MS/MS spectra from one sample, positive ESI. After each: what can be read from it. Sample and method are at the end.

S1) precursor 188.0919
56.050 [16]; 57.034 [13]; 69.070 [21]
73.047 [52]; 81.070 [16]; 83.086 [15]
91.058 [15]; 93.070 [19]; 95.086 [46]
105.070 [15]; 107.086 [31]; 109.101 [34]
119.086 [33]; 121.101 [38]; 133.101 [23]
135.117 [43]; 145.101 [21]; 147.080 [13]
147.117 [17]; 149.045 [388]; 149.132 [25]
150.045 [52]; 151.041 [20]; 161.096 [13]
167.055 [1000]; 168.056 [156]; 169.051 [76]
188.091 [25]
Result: Reads as siloxane background ion. Estimated probability 0.95. Observed at 15.3 min.

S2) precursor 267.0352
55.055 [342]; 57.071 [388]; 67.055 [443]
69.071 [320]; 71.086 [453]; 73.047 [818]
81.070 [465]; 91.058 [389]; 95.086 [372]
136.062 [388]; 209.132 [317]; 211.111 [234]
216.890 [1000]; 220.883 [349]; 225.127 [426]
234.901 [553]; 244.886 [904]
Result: No confident match or formula. Observed at 15.3 min.

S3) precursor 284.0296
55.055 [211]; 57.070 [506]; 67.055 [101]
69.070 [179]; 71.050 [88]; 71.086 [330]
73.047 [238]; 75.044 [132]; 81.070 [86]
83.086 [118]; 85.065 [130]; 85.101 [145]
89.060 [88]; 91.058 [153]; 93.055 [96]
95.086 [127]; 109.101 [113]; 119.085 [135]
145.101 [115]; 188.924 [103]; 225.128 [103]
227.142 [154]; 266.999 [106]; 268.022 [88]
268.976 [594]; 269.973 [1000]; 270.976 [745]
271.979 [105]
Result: By mass alone: 93.055 C3H9O3+, 83.086 C6H11+, 81.070 C6H9+, 75.044 C3H7O2+, 71.086 C5H11+, 69.070 C5H9+, 67.055 C5H7+, 57.070 C4H9+. Observed at 15.2 min.

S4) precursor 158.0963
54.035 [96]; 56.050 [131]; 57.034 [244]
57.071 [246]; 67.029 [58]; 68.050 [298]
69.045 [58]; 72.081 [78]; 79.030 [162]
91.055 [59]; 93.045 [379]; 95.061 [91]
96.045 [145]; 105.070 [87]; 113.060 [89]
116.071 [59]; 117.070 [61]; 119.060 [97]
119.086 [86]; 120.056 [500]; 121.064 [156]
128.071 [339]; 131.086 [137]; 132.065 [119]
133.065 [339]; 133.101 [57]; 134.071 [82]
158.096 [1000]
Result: Precursor loses HCN to 131.086. By mass alone: 131.086 C10H11+, 119.086 C9H11+, 117.070 C9H9+, 105.070 C8H9+, 91.055 C7H7+, 68.050 C4H6N+. Observed at 15.3 min.

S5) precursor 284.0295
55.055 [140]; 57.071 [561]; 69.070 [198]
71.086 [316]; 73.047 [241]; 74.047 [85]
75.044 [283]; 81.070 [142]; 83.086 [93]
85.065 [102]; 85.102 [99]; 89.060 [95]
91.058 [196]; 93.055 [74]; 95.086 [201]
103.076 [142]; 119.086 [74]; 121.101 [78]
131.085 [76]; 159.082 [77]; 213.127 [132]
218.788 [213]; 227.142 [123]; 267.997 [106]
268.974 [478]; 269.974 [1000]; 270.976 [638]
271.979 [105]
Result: By mass alone: 93.055 C3H9O3+, 83.086 C6H11+, 81.070 C6H9+, 75.044 C3H7O2+, 71.086 C5H11+, 69.070 C5H9+. Observed at 15.3 min.

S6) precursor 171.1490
55.055 [154] [C4H7+ loss of C5H12N2O]; 56.050 [49] [C3H6N+ loss of C6H13NO]; 57.034 [611] [C3H5O+ loss of C6H14N2]
57.070 [57] [C4H9+ loss of C5H10N2O]; 69.034 [28]; 69.070 [68] [C5H9+ loss of C4H10N2O]
72.045 [926] [C3H6NO+ loss of C6H13N]; 72.081 [57] [C4H10N+ loss of C5H9NO]; 73.047 [117]
81.070 [28]; 82.065 [30]; 83.086 [272] [C6H11+ loss of C3H8N2O]
86.060 [58] [C4H8NO+ loss of C5H11N]; 87.044 [55]; 88.022 [105]
89.071 [1000] [C3H9N2O+ loss of C6H10]; 90.075 [29]; 91.058 [73]
98.060 [34]; 105.055 [49]; 118.065 [35]
128.071 [40]; 131.086 [293]; 132.065 [67]
132.080 [138]; 146.081 [264]; 159.104 [46]
171.149 [684] [C9H19N2O+ precursor]
Result: Ion C9H19N2O+, likely [M+H]+ of C9H18N2O; structure open. Estimated probability 0.75. Observed at 15.3 min.

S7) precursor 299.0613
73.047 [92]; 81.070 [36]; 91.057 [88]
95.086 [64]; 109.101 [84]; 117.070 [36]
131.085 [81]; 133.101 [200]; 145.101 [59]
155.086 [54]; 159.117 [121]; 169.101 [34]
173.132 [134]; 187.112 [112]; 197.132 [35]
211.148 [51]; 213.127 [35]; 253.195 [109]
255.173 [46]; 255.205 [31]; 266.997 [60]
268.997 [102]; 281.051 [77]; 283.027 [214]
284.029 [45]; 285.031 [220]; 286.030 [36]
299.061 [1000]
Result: Precursor loses H2O to 281.051. By mass alone: 95.086 C7H11+, 81.070 C6H9+. Observed at 15.3 min.

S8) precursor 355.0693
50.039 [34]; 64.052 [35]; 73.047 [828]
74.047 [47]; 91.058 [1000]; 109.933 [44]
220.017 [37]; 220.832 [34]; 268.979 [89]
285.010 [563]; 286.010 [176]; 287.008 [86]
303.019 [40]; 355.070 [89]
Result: Reads as siloxane background ion. Estimated probability 0.95. Observed at 15.3 min.

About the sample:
Instrument: Q Exactive HF
Sample: run type: blank
Data set: Tuebingen Forest Soil Meta-Metabolome
Keywords: Soil, Meta-Metabolome
